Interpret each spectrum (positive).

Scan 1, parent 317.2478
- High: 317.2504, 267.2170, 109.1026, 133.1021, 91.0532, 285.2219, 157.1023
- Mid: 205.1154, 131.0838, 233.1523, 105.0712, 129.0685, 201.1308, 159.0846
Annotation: Mass differences fit CH4O to 285.2219. Formula: undetermined. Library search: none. Eluted at 534 s.

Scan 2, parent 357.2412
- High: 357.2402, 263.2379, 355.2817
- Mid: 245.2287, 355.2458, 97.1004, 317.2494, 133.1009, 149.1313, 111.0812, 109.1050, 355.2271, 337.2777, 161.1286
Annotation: Ion formula probably C21H32F3O+. This scan alone may not settle the call. Eluted at 537 s.

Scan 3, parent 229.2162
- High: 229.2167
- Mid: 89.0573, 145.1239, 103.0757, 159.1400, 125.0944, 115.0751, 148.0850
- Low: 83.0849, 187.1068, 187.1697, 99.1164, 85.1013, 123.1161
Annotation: The ion is C14H29O2+. Eluted at 540 s.

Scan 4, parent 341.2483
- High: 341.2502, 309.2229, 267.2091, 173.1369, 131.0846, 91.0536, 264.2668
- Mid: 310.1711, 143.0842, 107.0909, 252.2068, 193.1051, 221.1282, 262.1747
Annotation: By mass alone: 131.0846 C10H11+, 91.0536 C7H7+. Formula: undetermined. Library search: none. Eluted at 537 s.

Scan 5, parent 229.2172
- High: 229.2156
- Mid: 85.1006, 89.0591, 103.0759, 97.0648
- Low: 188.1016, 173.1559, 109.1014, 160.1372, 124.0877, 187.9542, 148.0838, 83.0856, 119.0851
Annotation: Ion formula probably C14H29O2+. This scan alone may not settle the call. Eluted at 539 s.

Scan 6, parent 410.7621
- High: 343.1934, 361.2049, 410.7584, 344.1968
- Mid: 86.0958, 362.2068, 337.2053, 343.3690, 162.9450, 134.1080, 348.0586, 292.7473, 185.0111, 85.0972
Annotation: By mass alone: 86.0958 C5H12N+. Formula: undetermined. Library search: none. Eluted at 534 s.

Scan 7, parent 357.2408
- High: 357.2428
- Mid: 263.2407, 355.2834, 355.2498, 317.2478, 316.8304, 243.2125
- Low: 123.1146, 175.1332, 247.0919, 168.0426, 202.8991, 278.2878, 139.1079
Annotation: Formula: undetermined. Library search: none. Eluted at 538 s.

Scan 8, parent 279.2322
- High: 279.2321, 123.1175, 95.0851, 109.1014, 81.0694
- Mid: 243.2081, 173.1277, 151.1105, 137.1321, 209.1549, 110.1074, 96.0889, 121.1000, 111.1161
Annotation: Likely formula C18H30O2 ([M+H]+, ion C18H31O2+). This scan alone may not settle the call. Estimated probability 0.72. Eluted at 540 s.
Peak assignments: 279.2321: C18H31O2+ precursor; 151.1105: C10H15O+; 137.1321: C10H17+; 121.1000: C9H13+; 111.1161: C8H15+; 109.1014: C8H13+; 95.0851: C7H11+; 81.0694: C6H9+

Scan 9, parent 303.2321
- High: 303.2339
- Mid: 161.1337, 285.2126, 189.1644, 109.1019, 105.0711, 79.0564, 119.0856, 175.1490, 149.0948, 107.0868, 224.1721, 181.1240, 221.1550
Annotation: By mass alone: 119.0856 C9H11+. Formula: undetermined. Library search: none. Eluted at 538 s.

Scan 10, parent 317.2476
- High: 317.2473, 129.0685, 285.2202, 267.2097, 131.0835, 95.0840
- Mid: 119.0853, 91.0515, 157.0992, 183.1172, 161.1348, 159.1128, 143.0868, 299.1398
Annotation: The ion is C21H33O2+. Eluted at 535 s.

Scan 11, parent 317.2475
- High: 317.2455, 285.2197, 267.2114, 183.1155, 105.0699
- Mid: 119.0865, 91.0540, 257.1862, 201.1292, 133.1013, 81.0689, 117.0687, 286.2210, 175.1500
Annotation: The ion is C21H33O2+. This scan alone may not settle the call. Eluted at 540 s.

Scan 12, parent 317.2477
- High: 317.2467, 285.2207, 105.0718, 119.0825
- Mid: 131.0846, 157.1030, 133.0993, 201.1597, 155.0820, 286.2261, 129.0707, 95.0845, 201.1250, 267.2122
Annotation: The ion is C21H33O2+. Eluted at 536 s.

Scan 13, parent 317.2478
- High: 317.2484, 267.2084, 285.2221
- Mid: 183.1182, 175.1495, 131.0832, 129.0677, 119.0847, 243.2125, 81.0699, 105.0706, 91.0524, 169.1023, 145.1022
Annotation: The ion is C21H33O2+. This scan alone may not settle the call. Eluted at 541 s.

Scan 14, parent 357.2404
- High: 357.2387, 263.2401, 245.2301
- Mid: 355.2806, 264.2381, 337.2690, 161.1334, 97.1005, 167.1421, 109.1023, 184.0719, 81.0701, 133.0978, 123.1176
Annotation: The ion is C21H32F3O+. This scan alone may not settle the call. Some main peaks are unassigned, so the spectrum may be mixed. Eluted at 536 s.

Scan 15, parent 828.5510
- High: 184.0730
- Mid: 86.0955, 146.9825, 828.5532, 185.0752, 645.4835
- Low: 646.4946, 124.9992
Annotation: Ion formula probably C46H80NNaO8P+. Likely class: Glycerophospholipids. Estimated probability 0.63. Eluted at 538 s.
Peak assignments: 828.5532: C46H80NNaO8P+ precursor; 86.0955: C5H12N+

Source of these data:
Source: Homo sapiens
Acquired on: maXis 4G
Preparation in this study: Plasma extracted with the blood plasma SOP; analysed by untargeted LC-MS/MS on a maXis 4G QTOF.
Material: blood plasma
Clinical group: liver cirrhosis
Title: Nobel twin study blood plasma
